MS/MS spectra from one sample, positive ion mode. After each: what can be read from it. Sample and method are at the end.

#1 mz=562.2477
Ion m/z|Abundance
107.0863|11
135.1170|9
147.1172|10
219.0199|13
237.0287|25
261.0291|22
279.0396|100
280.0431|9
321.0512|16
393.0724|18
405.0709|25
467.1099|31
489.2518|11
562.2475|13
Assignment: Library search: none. No confident formula. By mass alone: 147.1172 C11H15+, 135.1170 C10H15+, 107.0863 C8H11+. Eluted at 5.0 min.

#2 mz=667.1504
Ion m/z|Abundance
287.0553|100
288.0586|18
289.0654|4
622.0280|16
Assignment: [M+H]+ of C29H30O18; a weak lead is Luteolin 7-O-(2-apiosyl-6-malonyl)-glucoside, O=C(O)CC(=O)OCC1OC(Oc2cc(O)c3c(=O)cc(-c4ccc(O)c(O)c4)oc3c2)C(OC2OCC(O)(CO)C2O)C(O)C1O or something close to it. Class: Flavonoids. (p = 0.51). Eluted at 4.0 min.
Structure candidates, most likely first: Luteolin 7-O-(2-apiosyl-6-malonyl)-glucoside, O=C(O)CC(=O)OCC1OC(Oc2cc(O)c3c(=O)cc(-c4ccc(O)c(O)c4)oc3c2)C(OC2OCC(O)(CO)C2O)C(O)C1O as [M+H]+, p=32%; Cyanidin 3-(6''-malonylsambubioside), O=C(O)CC(=O)OCC1OC(Oc2cc3c(O)cc(O)cc3[o+]c2-c2ccc(O)c(O)c2)C(OC2OCC(O)C(O)C2O)C(O)C1O as [M]+, p=8%; other, p=60%

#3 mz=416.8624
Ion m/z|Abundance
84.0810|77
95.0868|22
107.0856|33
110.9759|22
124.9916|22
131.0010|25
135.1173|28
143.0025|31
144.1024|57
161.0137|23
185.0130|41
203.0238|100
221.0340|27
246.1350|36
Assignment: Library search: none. No confident formula. By mass alone: 144.1024 C7H14NO2+, 135.1173 C10H15+, 107.0856 C8H11+, 84.0810 C5H10N+. Eluted at 4.8 min.

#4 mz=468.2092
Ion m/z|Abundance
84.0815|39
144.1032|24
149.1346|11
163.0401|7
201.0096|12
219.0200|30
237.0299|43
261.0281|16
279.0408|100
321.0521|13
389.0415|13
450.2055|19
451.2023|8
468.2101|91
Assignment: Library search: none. No confident formula. Losses from the precursor: C12H20O10 to 144.1032. By mass alone: 84.0815 C5H10N+. Eluted at 5.1 min.

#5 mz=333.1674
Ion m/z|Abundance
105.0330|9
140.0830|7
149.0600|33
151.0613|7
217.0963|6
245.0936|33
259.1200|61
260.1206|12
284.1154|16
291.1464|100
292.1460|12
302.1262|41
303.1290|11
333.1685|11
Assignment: Best ion formula, uncertain: C15H21N6O3+. (p = 0.71). Eluted at 3.6 min.

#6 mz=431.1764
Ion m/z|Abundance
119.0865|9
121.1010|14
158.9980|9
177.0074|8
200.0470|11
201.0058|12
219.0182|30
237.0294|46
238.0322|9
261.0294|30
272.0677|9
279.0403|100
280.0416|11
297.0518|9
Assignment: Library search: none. No confident formula. By mass alone: 121.1010 C9H13+, 119.0865 C9H11+. Eluted at 4.6 min.

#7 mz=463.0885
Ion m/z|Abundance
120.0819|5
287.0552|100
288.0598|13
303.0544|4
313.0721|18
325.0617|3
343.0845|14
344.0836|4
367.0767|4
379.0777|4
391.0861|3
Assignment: Likely Luteolin 7-glucuronide, O=C(O)C1OC(Oc2cc(O)c3c(=O)cc(-c4ccc(O)c(O)c4)oc3c2)C(O)C(O)C1O or a close isomer (C21H18O12, [M+H]+). Class: Flavonoids. (p = 0.73). Eluted at 3.9 min.
Structure candidates, most likely first: Scutellarein-7-glucuronide, O=C(O)C1OC(Oc2cc3oc(-c4ccc(O)cc4)cc(=O)c3c(O)c2O)C(O)C(O)C1O as [M+H]+, p=21%; Luteolin 7-glucuronide, O=C(O)C1OC(Oc2cc(O)c3c(=O)cc(-c4ccc(O)c(O)c4)oc3c2)C(O)C(O)C1O as [M+H]+, p=9%; O=C(O)C1OC(Oc2cc(O)c3cc(O)c(-c4ccc(O)c(O)c4)[o+]c3c2)C(O)C(O)C1O as [M]+, p=6%; O=C(O)C1OC(Oc2cc3c(O)cc(O)cc3[o+]c2-c2ccc(O)c(O)c2)C(O)C(O)C1O as [M]+, p=5%; other, p=59%

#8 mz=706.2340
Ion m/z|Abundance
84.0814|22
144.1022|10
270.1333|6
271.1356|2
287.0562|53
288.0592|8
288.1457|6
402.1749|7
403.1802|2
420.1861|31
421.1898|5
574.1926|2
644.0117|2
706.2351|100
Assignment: Assigned ions: 420.1861 C18H30NO10+, 287.0562 C15H11O6+, 84.0814 C5H10N+. Ion C33H40NO16+, likely [M+H]+ of C33H39NO16; structure open. Class: Flavonoids. (p = 0.85). Eluted at 3.8 min.

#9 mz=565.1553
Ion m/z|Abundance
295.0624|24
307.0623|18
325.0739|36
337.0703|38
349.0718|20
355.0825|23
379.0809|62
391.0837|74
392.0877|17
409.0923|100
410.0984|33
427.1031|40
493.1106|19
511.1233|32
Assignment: Main product ions: 511.1233 C26H23O11+, 427.1031 C22H19O9+, 337.0703 C19H13O6+. Composition C26H29O14+; not identified further. Eluted at 3.5 min.

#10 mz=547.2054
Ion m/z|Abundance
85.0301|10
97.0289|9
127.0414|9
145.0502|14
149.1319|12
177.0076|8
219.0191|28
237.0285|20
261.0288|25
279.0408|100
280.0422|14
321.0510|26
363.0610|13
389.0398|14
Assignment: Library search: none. No confident formula. By mass alone: 149.1319 C11H17+, 97.0289 C5H5O2+. Eluted at 4.9 min.

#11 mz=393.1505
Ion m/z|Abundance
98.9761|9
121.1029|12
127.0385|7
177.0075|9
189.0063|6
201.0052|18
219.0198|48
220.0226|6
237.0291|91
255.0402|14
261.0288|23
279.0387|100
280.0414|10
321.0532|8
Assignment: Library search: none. No confident formula. Eluted at 5.0 min.

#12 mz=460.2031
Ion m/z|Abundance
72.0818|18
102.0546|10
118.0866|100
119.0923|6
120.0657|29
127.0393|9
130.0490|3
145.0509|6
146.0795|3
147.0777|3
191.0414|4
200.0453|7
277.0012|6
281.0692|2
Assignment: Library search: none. No confident formula. By mass alone: 127.0393 C6H7O3+, 120.0657 C4H10NO3+, 118.0866 C5H12NO2+, 102.0546 C4H8NO2+, 72.0818 C4H10N+. Eluted at 0.3 min.

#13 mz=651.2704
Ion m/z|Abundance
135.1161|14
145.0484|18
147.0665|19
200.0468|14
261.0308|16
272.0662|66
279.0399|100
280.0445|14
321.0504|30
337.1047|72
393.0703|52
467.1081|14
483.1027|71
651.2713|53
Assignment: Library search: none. No confident formula. By mass alone: 135.1161 C10H15+. Eluted at 4.6 min.

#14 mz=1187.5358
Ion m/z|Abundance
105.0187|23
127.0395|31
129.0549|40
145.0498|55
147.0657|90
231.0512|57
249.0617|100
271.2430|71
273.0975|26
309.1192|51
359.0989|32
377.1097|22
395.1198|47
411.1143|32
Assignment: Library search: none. No confident formula. By mass alone: 127.0395 C6H7O3+, 105.0187 C3H5O4+. Eluted at 4.9 min.

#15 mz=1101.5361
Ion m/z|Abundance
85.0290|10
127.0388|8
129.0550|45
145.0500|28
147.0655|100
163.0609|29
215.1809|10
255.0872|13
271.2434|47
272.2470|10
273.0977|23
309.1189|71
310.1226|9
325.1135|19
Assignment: [M+H]+ of C50H84O26; a weak lead is C=CC(C)(CCC=C(C)CCC=C(C)CCC=C(C)COC1OC(COC2OC(C)C(O)C(O)C2O)C(O)C(O)C1OC1OC(CO)C(O)C(O)C1O)OC1OC(CO)C(OC2OC(CO)C(O)C(O)C2O)C(O)C1O or something close to it. Class: Prenol lipids. (p = 0.53). Eluted at 4.8 min.
Structure candidates for C50H84O26 [M+H]+, most likely first: C=CC(C)(CCC=C(C)CCC=C(C)CCC=C(C)COC1OC(COC2OC(C)C(O)C(O)C2O)C(O)C(O)C1OC1OC(CO)C(O)C(O)C1O)OC1OC(CO)C(O)C(O)C1OC1OC(CO)C(O)C(O)C1O, p=20%; Capsianoside III, C=CC(C)(CCC=C(C)CCC=C(C)CCC=C(C)COC1OC(CO)C(O)C(O)C1OC1OC(COC2OC(C)C(O)C(O)C2O)C(O)C(O)C1O)OC1OC(CO)C(O)C(O)C1OC1OC(CO)C(O)C(O)C1O, p=17%; C=CC(C)(CCC=C(C)CCC=C(C)CCC=C(C)COC1OC(COC2OC(C)C(O)C(O)C2O)C(O)C(O)C1OC1OC(CO)C(O)C(O)C1O)OC1OC(CO)C(OC2OC(CO)C(O)C(O)C2O)C(O)C1O, p=5%; C=CC(C)(CCC=C(C)CCC=C(C)C(O)CC=C(C)COC1OC(COC2OC(C)C(O)C(O)C2O)C(OC2OC(C)C(O)C(O)C2O)C(O)C1O)OC1OC(CO)C(O)C(O)C1OC1OC(CO)C(O)C(O)C1O, p=4%; other, p=54%

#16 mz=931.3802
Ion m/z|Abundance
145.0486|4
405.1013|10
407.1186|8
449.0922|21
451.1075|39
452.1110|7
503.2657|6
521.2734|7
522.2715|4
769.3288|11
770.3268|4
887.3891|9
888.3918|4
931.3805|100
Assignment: Best ion formula, uncertain: C41H64NaO22+. (p = 0.69). Eluted at 4.7 min.

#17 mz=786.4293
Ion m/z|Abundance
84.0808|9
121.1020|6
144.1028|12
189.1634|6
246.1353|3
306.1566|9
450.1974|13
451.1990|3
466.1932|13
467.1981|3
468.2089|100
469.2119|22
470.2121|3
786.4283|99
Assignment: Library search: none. No confident formula. By mass alone: 144.1028 C7H14NO2+, 121.1020 C9H13+, 84.0808 C5H10N+. Eluted at 4.7 min.

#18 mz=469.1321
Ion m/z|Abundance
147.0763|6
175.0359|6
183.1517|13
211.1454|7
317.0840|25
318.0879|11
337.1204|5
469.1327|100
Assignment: Likely Gaultherin, COC(=O)c1ccccc1OC1OC(COC2OCC(O)C(O)C2O)C(O)C(O)C1O or a close isomer (C19H26O12, [M+Na]+). (p = 0.71). Eluted at 3.4 min.

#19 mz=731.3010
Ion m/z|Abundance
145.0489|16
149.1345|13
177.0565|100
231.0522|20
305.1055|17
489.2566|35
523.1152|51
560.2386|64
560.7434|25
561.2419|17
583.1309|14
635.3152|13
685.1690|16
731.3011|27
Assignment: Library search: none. No confident formula. Eluted at 5.1 min.

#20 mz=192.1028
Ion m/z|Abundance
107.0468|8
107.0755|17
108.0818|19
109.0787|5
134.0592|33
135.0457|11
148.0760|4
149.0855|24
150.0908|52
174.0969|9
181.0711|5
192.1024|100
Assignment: Composition C11H14NO2+; not identified further. This scan alone may not settle the call. Eluted at 2.7 min.

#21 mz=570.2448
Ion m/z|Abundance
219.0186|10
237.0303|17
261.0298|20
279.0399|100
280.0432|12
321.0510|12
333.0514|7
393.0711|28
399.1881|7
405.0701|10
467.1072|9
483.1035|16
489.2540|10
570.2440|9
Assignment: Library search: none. No confident formula. Eluted at 4.8 min.

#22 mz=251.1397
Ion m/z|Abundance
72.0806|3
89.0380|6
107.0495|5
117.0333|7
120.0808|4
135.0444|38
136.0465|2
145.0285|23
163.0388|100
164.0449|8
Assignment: Main product ions: 163.0388 C9H7O3+, 135.0444 C8H7O2+, 117.0333 C8H5O+, 89.0380 C7H5+. Likely Caffeoyl putrescin, NCCCCNC(=O)C=Cc1ccc(O)c(O)c1 (C13H18N2O3, [M+H]+). Class: Cinnamic acids and derivatives. (p = 0.88). Eluted at 0.5 min.
Structure candidates for C13H18N2O3 [M+H]+, most likely first: Caffeoyl putrescin, NCCCCNC(=O)C=Cc1ccc(O)c(O)c1, p=88%; other, p=12%

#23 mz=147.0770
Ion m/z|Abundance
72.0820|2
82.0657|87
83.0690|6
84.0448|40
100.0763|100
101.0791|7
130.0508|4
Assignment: Composition C5H11N2O3+; not identified further. Eluted at 0.2 min.

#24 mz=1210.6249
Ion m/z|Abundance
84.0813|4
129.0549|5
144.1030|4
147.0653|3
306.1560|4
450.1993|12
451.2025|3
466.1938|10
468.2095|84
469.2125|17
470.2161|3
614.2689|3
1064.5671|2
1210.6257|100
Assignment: Best ion formula, uncertain: C57H96NO26+. (p = 0.54). Eluted at 4.8 min.

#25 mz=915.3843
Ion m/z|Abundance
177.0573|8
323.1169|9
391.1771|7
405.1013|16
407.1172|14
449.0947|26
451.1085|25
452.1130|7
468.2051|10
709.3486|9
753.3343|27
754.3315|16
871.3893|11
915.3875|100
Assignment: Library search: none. No confident formula. Losses from the precursor: C6H10O5 to 753.3343. Eluted at 5.1 min.

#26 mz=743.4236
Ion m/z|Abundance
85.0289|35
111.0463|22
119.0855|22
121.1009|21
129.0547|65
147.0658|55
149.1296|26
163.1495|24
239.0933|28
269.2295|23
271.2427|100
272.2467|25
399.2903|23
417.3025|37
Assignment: Main product ions: 271.2427 C20H31+, 129.0547 C6H9O3+. Ion C38H63O14+, likely [M+H]+ of C38H62O14; structure open. Class: Prenol lipids. (p = 0.77). Eluted at 5.0 min.

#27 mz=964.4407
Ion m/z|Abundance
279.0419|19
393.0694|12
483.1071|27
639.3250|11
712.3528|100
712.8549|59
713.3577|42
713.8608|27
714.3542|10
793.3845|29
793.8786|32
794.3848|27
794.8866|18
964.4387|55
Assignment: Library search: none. No confident formula. Eluted at 5.2 min.

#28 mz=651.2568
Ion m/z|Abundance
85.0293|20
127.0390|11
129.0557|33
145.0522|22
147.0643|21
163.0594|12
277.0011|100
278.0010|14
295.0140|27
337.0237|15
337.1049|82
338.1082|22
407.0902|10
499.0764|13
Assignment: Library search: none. No confident formula. By mass alone: 129.0557 C6H9O3+, 85.0293 C4H5O2+. Eluted at 4.7 min.

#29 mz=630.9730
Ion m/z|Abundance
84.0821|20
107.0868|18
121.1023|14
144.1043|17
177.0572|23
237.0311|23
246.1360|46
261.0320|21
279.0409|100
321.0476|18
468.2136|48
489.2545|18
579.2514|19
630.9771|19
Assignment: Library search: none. No confident formula. By mass alone: 121.1023 C9H13+. Eluted at 5.2 min.

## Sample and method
Source given for the study: food metagenome
MS platform: maXis
Preparation in this study: Global FoodOmics ethanol extraction; C18 reversed-phase UHPLC; Bruker maXis Impact QTOF, positive polarity data-dependent LC-MS/MS.
Study design: Untargeted LC-MS/MS foodomics survey of many different foods (plants, meats, fish, teas, nuts) extracted with ethanol. Each sample is a different food item, so the design is a catalogue of food types rather than an intervention.
Method: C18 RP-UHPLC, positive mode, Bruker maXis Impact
Extract: ethanol
Material: mini green bell pepper
Setting: food
Food type: Pepper_sweet_green_raw
Title: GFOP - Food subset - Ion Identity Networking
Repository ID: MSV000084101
